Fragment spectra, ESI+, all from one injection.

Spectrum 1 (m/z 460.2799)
119.0860 (7, C9H11+), 120.9661 (6), 145.9979 (6, C2H6NNaO3P+), 176.9925 (35, C3H7NaO5P+), 195.0032 (9, C3H9NaO6P+), 337.2735 (4), 399.2267 (9, C19H37NaO5P+ loss of C2H7NO), 417.2380 (100, C19H39NaO6P+ loss of C2H5N), 460.2808 (14, C21H44NNaO6P+ precursor)
Interpretation: A weak lead: LPE O-16:1, C21H44NO6P, [M+Na]+. Retention time: 6.4 min.

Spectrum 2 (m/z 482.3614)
57.0180 (6), 104.1071 (100, C5H14NO+), 125.0003 (9, C2H6O4P+), 167.0289 (9), 184.0732 (18, C5H15NO4P+), 470.2876 (8), 482.3602 (13, C24H53NO6P+ precursor)
Interpretation: Probably LPC O-16:0, C24H52NO6P, as [M+H]+. Retention time: 6.5 min.

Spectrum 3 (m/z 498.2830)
57.0705 (15, C4H9+), 60.0448 (8, C2H6NO+), 71.0859 (12, C5H11+), 81.0702 (9, C6H9+), 83.0856 (6, C6H11+), 85.1014 (7, C6H13+), 88.0394 (57, C3H6NO2+), 95.0855 (11, C7H11+), 98.9840 (8, H4O4P+), 106.0499 (31, C3H8NO3+), 109.1014 (6, C8H13+), 123.1174 (4), 155.0104 (32, C3H8O5P+), 204.2224 (3), 273.0229 (3), 313.2739 (100, C19H37O3+ loss of C3H8NO6P), 326.2686 (9, C19H36NO3+ loss of C3H9O6P), 392.6543 (3), 393.2397 (9, C19H38O6P+ loss of C3H7NO3)
Interpretation: A weak lead: LPS 16:0, C22H44NO9P, [M+H]+. Retention time: 6.1 min.

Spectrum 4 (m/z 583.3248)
50.0505 (4), 54.0631 (5), 57.0341 (5, C3H5O+), 57.0704 (11, C4H9+), 71.0860 (10, C5H11+), 81.0702 (10, C6H9+), 95.0856 (14, C7H11+), 97.1012 (5, C7H13+), 98.9842 (27, H4O4P+), 109.1012 (7, C8H13+), 155.0104 (100, C3H8O5P+), 341.3046 (59, C21H41O3+), 412.0041 (6), 437.8506 (7), 492.7466 (7), 552.5270 (7), 567.3252 (6)
Interpretation: Probably LPI 18:0, C27H53O12P, as [M+H-H2O]+. Retention time: 6.7 min.

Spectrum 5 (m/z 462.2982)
55.0548 (6, C4H7+), 58.0657 (5, C3H8N+), 67.0546 (12, C5H7+), 69.0701 (6, C5H9+), 70.0655 (12, C4H8N+), 81.0699 (21, C6H9+), 82.0183 (4), 83.0857 (6, C6H11+), 84.0808 (9, C5H10N+), 93.0698 (12, C7H9+), 95.0855 (20, C7H11+), 98.9842 (7, H4O4P+), 107.0857 (9, C8H11+), 109.1012 (15, C8H13+), 121.1012 (10, C9H13+), 137.1329 (7, C10H17+), 145.9980 (7), 155.0093 (6), 164.1405 (4), 173.0196 (6), 175.1484 (7, C13H19+), 247.2424 (7, C18H31+), 290.2841 (86, C20H36N+ loss of C3H9O6P), 308.2951 (100, C20H38NO+ loss of C3H7O5P), 339.2868 (12), 388.2608 (9, C20H39NO4P+ loss of C3H6O2), 419.2543 (63), 444.2880 (46, C23H43NO5P+ loss of H2O), 462.2969 (62, C23H45NO6P+ precursor)
Interpretation: Probably LPE O-18:3, C23H44NO6P, as [M+H]+. Retention time: 6.2 min.

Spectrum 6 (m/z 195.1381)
58.0656 (20), 59.0691 (11), 67.0547 (36, C5H7+ loss of C7H12O2), 69.0703 (13, C5H9+ loss of C7H10O2), 72.9375 (17), 79.0544 (35, C6H7+ loss of C6H12O2), 81.0340 (23, C5H5O+ loss of C7H14O), 81.0700 (71, C6H9+ loss of C6H10O2), 90.0325 (11), 93.0700 (53, C7H9+ loss of C5H10O2), 95.0491 (21, C6H7O+ loss of C6H12O), 95.0858 (32, C7H11+ loss of C5H8O2), 107.0858 (15, C8H11+ loss of C4H8O2), 113.9636 (31), 117.0695 (13, C9H9+ loss of C3H10O2), 121.0645 (17, C8H9O+ loss of C4H10O), 121.1015 (14, C9H13+ loss of C3H6O2), 131.9742 (14), 133.1010 (29, C10H13+ loss of C2H6O2), 135.0443 (54), 135.1165 (54, C10H15+ loss of C2H4O2), 136.0474 (100), 137.0962 (12, C9H13O+ loss of C3H6O), 143.1077 (11, C8H15O2+ loss of C4H4), 149.1324 (27, C11H17+ loss of CH2O2), 157.8491 (12), 159.1174 (35, C12H15+ loss of 2 H2O), 177.1274 (21, C12H17O+ loss of H2O), 195.1380 (40, C12H19O2+ precursor)
Interpretation: Ion formula C12H19O2+; adduct and structure open. Retention time: 6.6 min.

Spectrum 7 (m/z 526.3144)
57.0705 (15, C4H9+), 60.0449 (8, C2H6NO+), 67.0546 (4, C5H7+), 71.0860 (14, C5H11+), 81.0702 (5, C6H9+), 83.0858 (5, C6H11+), 85.1013 (10, C6H13+), 88.0394 (61, C3H6NO2+), 95.0855 (11, C7H11+), 97.1013 (4), 98.9843 (13, H4O4P+), 106.0500 (33, C3H8NO3+), 109.1012 (7, C8H13+), 123.1175 (3), 155.0105 (38, C3H8O5P+), 173.0217 (8, C3H10O6P+), 227.2006 (12, C14H27O2+), 267.2688 (4, C18H35O+), 308.2933 (4), 341.3053 (100, C21H41O3+ loss of C3H8NO6P), 354.3010 (10, C21H40NO3+ loss of C3H9O6P), 421.2739 (8)
Interpretation: A weak lead: LPS 18:0, C24H48NO9P, [M+H]+. Retention time: 6.8 min.

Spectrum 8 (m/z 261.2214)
55.0546 (6, C4H7+), 67.0545 (15, C5H7+ loss of C13H22O), 69.0705 (7, C5H9+ loss of C13H20O), 79.0545 (17, C6H7+ loss of C12H22O), 81.0701 (23, C6H9+ loss of C12H20O), 91.0543 (8, C7H7+ loss of C11H22O), 93.0699 (31, C7H9+ loss of C11H20O), 95.0853 (28, C7H11+ loss of C11H18O), 105.0700 (15, C8H9+ loss of C10H20O), 107.0855 (29, C8H11+ loss of C10H18O), 109.0649 (8, C7H9O+ loss of C11H20), 109.1011 (17, C8H13+ loss of C10H16O), 111.0799 (6, C7H11O+ loss of C11H18), 119.0854 (14, C9H11+ loss of C9H18O), 121.1012 (25, C9H13+ loss of C9H16O), 131.0857 (20, C10H11+ loss of C8H18O), 133.1015 (17, C10H13+ loss of C8H16O), 135.1169 (17, C10H15+ loss of C8H14O), 145.1009 (23, C11H13+ loss of C7H16O), 147.1164 (14, C11H15+ loss of C7H14O), 149.1324 (20, C11H17+ loss of C7H12O), 159.1168 (11, C12H15+ loss of C6H14O), 161.1324 (21, C12H17+ loss of C6H12O), 163.1479 (9, C12H19+ loss of C6H10O), 173.1329 (10, C13H17+ loss of C5H12O), 175.1481 (7, C13H19+ loss of C5H10O), 177.1655 (7), 187.1481 (11, C14H19+ loss of C4H10O), 201.1640 (7, C15H21+ loss of C3H8O), 215.1784 (8), 243.2107 (80, C18H27+ loss of H2O), 248.8476 (6), 261.2215 (100, C18H29O+ precursor)
Interpretation: A weak lead: FA 18:3, C18H30O2, [M+H-H2O]+. Retention time: 6.1 min.

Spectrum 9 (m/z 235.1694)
57.0704 (18, C4H9+ from *C(C)(C)C), 93.0697 (1, C7H9+ loss of C8H14O2), 123.0439 (2, C7H7O2+ loss of C8H16), 171.0329 (2), 179.1066 (29, C11H15O2+ from *c1cc(C=O)cc(C(C)(C)C)c1O), 189.0435 (2), 212.1233 (1), 219.1374 (2, C14H19O2+ loss of CH4), 230.7494 (1), 235.1695 (100, C15H23O2+ precursor)
Interpretation: Likely 3,5-Ditert-butyl-4-hydroxybenzaldehyde, CC(C)(C)c1cc(C=O)cc(C(C)(C)C)c1O (C15H22O2, [M+H]+). Retention time: 6.3 min.
Possible structures for C15H22O2 [M+H]+ (probability): 3,5-Ditert-butyl-4-hydroxybenzaldehyde, CC(C)(C)c1cc(C=O)cc(C(C)(C)C)c1O: 87%; 3,5-Di-tert-butylsalicylaldehyde, CC(C)(C)c1cc(C=O)c(O)c(C(C)(C)C)c1: 6%; other: 7%

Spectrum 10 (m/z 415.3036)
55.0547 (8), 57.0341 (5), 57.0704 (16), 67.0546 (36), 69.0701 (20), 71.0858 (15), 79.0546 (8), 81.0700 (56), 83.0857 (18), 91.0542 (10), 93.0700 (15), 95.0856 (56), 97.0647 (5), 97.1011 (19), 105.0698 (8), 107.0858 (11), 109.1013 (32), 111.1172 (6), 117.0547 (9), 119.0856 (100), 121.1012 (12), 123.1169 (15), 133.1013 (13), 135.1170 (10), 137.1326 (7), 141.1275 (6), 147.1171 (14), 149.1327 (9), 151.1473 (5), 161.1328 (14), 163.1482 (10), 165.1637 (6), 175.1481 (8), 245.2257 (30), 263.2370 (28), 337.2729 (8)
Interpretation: By mass alone: 165.1637 C12H21+, 163.1482 C12H19+, 161.1328 C12H17+, 149.1327 C11H17+, 147.1171 C11H15+, 141.1275 C9H17O+, 137.1326 C10H17+, 135.1170 C10H15+, 133.1013 C10H13+, 123.1169 C9H15+, 121.1012 C9H13+, 119.0856 C9H11+, 117.0547 C5H9O3+, 111.1172 C8H15+, 109.1013 C8H13+, 107.0858 C8H11+, 105.0698 C8H9+, 97.1011 C7H13+, 95.0856 C7H11+, 93.0700 C7H9+, 91.0542 C7H7+, 83.0857 C6H11+, 81.0700 C6H9+, 79.0546 C6H7+, 71.0858 C5H11+, 69.0701 C5H9+, 67.0546 C5H7+, 57.0704 C4H9+, 55.0547 C4H7+. Formula: undetermined. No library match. Retention time: 6.1 min.

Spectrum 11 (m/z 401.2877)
71.0861 (3, C5H11+), 81.0703 (4, C6H9+), 90.9881 (4), 95.0857 (6, C7H11+), 107.0853 (5, C8H11+), 111.9211 (4), 111.9288 (4), 115.0365 (28, C3H8NaO3+), 145.1014 (8, C11H13+), 159.1173 (5, C12H15+), 309.2379 (5), 317.7657 (5), 326.7827 (4), 346.7685 (4), 383.3297 (26), 401.2882 (100, C20H42NaO6+ precursor)
Interpretation: Likely formula C20H42O6 ([M+Na]+, ion C20H42NaO6+). This scan alone may not settle the call. Retention time: 6.1 min.

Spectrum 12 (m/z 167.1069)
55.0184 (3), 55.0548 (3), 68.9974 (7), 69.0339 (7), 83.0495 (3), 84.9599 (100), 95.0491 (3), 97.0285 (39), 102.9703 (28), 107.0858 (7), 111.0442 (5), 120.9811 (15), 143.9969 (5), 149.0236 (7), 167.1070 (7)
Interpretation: Ion formula C10H15O2+; adduct and structure open. Much of the strong signal is not assigned to this ion. Retention time: 6.8 min.

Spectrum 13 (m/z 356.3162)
72.0812 (11, C4H10N+), 193.1904 (3), 292.2990 (9), 310.3109 (100, C20H40NO+ loss of CH2O2), 356.3154 (16, C21H42NO3+ precursor)
Interpretation: Tentatively N-Hexadecyl-hydroxyproline, CCCCCCCCCCCCCCCCN1CC(O)CC1C(=O)O or a related isomer (C21H41NO3, [M+H]+). Retention time: 6.5 min.
Possible structures for C21H41NO3 [M+H]+ (probability): N-Hexadecyl-hydroxyproline, CCCCCCCCCCCCCCCCN1CC(O)CC1C(=O)O: 35%; other: 65%

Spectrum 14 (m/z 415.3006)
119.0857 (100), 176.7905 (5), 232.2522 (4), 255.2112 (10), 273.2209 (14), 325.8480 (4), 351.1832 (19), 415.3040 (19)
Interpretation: Ranked ion formulas (unconfirmed): C30H39O+ (61% of fragment height). Under C30H39O+: peaks explained: 273.2209 C19H29O+, 255.2112 C19H27+, 119.0857 C9H11+. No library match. Retention time: 6.5 min.

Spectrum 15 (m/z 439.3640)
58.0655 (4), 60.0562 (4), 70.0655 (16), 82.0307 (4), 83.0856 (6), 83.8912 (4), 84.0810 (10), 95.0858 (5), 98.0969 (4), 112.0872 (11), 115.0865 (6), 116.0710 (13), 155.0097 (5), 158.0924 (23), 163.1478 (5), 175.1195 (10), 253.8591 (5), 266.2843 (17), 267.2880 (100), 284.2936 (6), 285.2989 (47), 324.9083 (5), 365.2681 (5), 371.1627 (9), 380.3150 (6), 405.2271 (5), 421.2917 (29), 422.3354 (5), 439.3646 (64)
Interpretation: Ion formula probably C24H47N4O3+. This scan alone may not settle the call. Retention time: 6.4 min.

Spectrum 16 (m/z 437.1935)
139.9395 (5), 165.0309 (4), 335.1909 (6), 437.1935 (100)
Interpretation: Ion formula probably C24H30NaO6+. This scan alone may not settle the call. Retention time: 6.1 min.

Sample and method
Source given for the study: environmental samples
MS platform: Q Exactive
Method: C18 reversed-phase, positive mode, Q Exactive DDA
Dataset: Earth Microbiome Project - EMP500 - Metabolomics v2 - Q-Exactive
